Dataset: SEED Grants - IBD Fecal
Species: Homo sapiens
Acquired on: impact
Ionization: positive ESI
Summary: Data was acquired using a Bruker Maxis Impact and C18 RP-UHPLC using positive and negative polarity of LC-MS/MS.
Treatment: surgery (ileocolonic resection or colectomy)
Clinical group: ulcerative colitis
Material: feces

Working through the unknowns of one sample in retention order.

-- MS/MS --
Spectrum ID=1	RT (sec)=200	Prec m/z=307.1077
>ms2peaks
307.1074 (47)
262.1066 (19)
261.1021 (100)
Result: Likely formula C18H14N2O3 ([M+H]+, ion C18H15N2O3+).
Assigned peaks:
261.1021: C17H13N2O+ (loss of CH2O2)
307.1074: C18H15N2O3+ (precursor)

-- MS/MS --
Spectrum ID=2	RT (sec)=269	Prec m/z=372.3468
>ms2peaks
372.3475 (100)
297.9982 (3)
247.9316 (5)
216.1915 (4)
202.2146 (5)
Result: Tentative composition C22H46NO3+.

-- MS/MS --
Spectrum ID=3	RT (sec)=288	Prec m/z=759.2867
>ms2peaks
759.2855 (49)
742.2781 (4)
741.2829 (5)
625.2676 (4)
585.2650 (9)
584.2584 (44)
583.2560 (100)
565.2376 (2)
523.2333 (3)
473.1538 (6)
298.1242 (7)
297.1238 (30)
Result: Likely formula C39H42N4O12 ([M+H]+, ion C39H43N4O12+). Class: Tetrapyrroles and derivatives.
Assigned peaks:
297.1238: C17H17N2O3+
473.1538: C23H25N2O9+
759.2855: C39H43N4O12+ (precursor)

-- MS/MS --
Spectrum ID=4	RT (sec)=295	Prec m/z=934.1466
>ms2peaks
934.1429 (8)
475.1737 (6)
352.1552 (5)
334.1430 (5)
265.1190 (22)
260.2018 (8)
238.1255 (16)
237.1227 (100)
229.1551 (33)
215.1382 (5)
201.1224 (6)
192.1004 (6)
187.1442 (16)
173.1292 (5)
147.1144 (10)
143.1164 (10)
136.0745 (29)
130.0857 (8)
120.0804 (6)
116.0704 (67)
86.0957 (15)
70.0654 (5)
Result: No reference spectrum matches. Formula: undetermined. Low-mass fragments fit 120.0804 C8H10N+, 116.0704 C5H10NO2+, 86.0957 C5H12N+.

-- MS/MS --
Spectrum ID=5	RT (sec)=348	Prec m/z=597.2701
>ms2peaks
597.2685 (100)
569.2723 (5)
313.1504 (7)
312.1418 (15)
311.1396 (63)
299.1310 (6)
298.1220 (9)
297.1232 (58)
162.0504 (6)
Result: Likely formula C34H36N4O6 ([M+H]+, ion C34H37N4O6+). Class: Tetrapyrroles and derivatives.
Candidates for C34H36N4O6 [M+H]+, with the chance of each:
C=CC1=C(C)C(C=c2[nH]c(=Cc3[nH]c(C=C4NC(=O)C(C)=C4C=C)c(C)c3CCC(=O)OC)c(CCC(=O)O)c2C)=NC1=O (in silico) (7%)
C=CC1=C(C)C(C=c2[nH]c(=Cc3[nH]c(C=C4NC(=O)C(C)=C4C=C)c(C)c3CCC(=O)O)c(CCC(=O)OC)c2C)=NC1=O (in silico) (5%)
other (88%)
Assigned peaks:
162.0504: C4H8N3O4+
297.1232: C17H17N2O3+
298.1220: C21H16NO+
313.1504: C13H21N4O5+
569.2723: C33H37N4O5+ (loss of CO)
597.2685: C34H37N4O6+ (precursor)
